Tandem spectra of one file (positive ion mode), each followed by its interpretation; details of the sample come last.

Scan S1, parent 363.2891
**STRONG, > 10 %** 331.2628 [C22H35O2+ loss of CH4O] 303.2676 [C21H35O+ loss of C2H4O2] 363.2898 [C23H39O3+ (precursor)] 332.2663
**WEAK, ≤ 10 %** 95.0855 [C7H11+] 191.1429 [C13H19O+] 123.0804 [C8H11O+] 119.0856 [C9H11+] 107.0855 [C8H11+] 81.0700 [C6H9+] 165.1274 [C11H17O+] 179.1429 133.1012 135.1166 175.1482 161.1325 69.0701 121.1012
Identity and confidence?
Ion C23H39O3+, likely [M+H]+ of C23H38O3; structure open. RT 289 s.

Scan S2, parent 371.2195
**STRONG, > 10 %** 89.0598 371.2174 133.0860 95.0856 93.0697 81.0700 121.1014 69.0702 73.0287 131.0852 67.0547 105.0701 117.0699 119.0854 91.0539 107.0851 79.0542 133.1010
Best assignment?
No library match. Formula: undetermined. Small ions: 133.1010 C10H13+, 133.0860 C6H13O3+, 131.0852 C10H11+, 121.1014 C9H13+, 119.0854 C9H11+, 117.0699 C9H9+, 107.0851 C8H11+, 105.0701 C8H9+, 95.0856 C7H11+, 93.0697 C7H9+, 91.0539 C7H7+, 89.0598 C4H9O2+, 81.0700 C6H9+, 79.0542 C6H7+, 73.0287 C3H5O2+, 69.0702 C5H9+, 67.0547 C5H7+. Commonly read as 133.0860 (polyethylene glycol unit), 89.0598 (polyethylene glycol unit), though other structures fit. RT 291 s.

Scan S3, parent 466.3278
**STRONG, > 10 %** 294.3145 [C20H40N+] 72.0446 [C3H6NO+] 312.3253 [C20H42NO+] 466.3287 [C23H49NO6P+ (precursor)] 448.3178 [C23H47NO5P+ loss of H2O] 87.0553 435.2722
**WEAK, ≤ 10 %** 224.2015 [C14H26NO+] 95.0855 [C7H11+] 84.0808 [C5H10N+] 341.2061 295.3200 71.0860 [C5H11+] 155.0109 [C3H8O5P+] 83.0856 [C6H11+] 392.2899 304.9998 338.2706 [C20H36NO3+]
Annotation?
Ion C23H49NO6P+, likely [M+H]+ of C23H48NO6P; structure open. RT 291 s.

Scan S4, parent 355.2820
**STRONG, > 10 %** 355.2822 [C21H39O4+ (precursor)] 100.0757 89.0598 73.0286 [C3H5O2+]
**WEAK, ≤ 10 %** 133.0858 171.1377 [C10H19O2+] 308.9000 99.0805 [C6H11O+] 95.0856 [C7H11+] 83.0857 [C6H11+] 81.0700 [C6H9+] 177.1123 93.0699 [C7H9+] 101.0791 283.1742 118.0856 71.0858 [C5H11+] 67.0546
Annotation?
Best ion formula, uncertain: C21H39O4+. This scan alone may not settle the call. RT 291 s.

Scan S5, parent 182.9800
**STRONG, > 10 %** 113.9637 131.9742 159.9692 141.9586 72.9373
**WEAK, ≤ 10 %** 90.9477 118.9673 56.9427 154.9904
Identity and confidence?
Likely inorganic or metal-containing ion. RT 292 s.

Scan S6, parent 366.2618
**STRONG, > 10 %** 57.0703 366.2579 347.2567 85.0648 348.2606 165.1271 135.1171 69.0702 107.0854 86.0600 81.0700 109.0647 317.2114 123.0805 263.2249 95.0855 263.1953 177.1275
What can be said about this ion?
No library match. Formula: undetermined. Small ions: 135.1171 C10H15+, 123.0805 C8H11O+, 107.0854 C8H11+, 95.0855 C7H11+, 86.0600 C4H8NO+, 85.0648 C5H9O+, 81.0700 C6H9+, 69.0702 C5H9+, 57.0703 C4H9+. RT 292 s.

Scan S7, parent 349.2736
**STRONG, > 10 %** 349.2738 [C22H37O3+ (precursor)] 179.1430 [C12H19O+] 123.0804 [C8H11O+] 293.2105 [C18H29O3+ loss of C4H8]
**WEAK, ≤ 10 %** 81.0700 [C6H9+] 95.0855 [C7H11+] 331.2628 [C22H35O2+ loss of H2O] 62.0605 69.0702 [C5H9+] 119.0856 [C9H11+] 107.0855 [C8H11+] 121.1011 [C9H13+] 71.0858 [C5H11+] 93.0699 [C7H9+] 109.0649 [C7H9O+] 109.1012 [C8H13+] 105.0698 [C8H9+] 147.1168 [C11H15+]
Best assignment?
Ion C22H37O3+, likely [M+H]+ of C22H36O3; structure open. RT 293 s.
Ranked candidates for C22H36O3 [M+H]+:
12,15-Epoxy-13,14-dimethyleicosa-10,12,14-trienoic acid, CCCCCc1oc(C=CCCCCCCCCC(=O)O)c(C)c1C: 0.43
methyl 8-(5-hexyl-4-prop-2-enylfuran-2-yl)octanoate, C=CCc1cc(CCCCCCCC(=O)OC)oc1CCCCCC: 0.07
methyl 8-(5-hexyl-3-prop-2-enylfuran-2-yl)octanoate, C=CCc1cc(CCCCCC)oc1CCCCCCCC(=O)OC: 0.06
something else: 0.44

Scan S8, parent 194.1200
**STRONG, > 10 %** 194.1174 [C11H16NO2+ (precursor)] 135.0440 [C8H7O2+ loss of C3H9N] 58.0656 [C3H8N+] 89.0598
**WEAK, ≤ 10 %** 133.0859 107.0493 [C7H7O+ loss of C4H9NO] 130.0168 136.0477 87.0441
Which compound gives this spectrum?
Ion C11H16NO2+, likely [M+H]+ of C11H15NO2; structure open. RT 293 s.
Ranked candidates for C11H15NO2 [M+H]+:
Butyl 4-aminobenzoate, CCCCOC(=O)c1ccc(N)cc1: 0.20
pentyl pyridine-4-carboxylate, CCCCCOC(=O)c1ccncc1: 0.04
something else: 0.76

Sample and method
Source given for the study: environmental samples
MS platform: Q Exactive
Study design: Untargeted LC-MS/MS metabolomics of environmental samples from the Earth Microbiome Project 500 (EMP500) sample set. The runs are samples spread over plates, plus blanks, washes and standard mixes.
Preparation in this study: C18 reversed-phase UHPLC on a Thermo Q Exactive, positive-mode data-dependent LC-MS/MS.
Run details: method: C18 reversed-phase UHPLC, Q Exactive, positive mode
Title: EMP 500 Metabolomics
Tags: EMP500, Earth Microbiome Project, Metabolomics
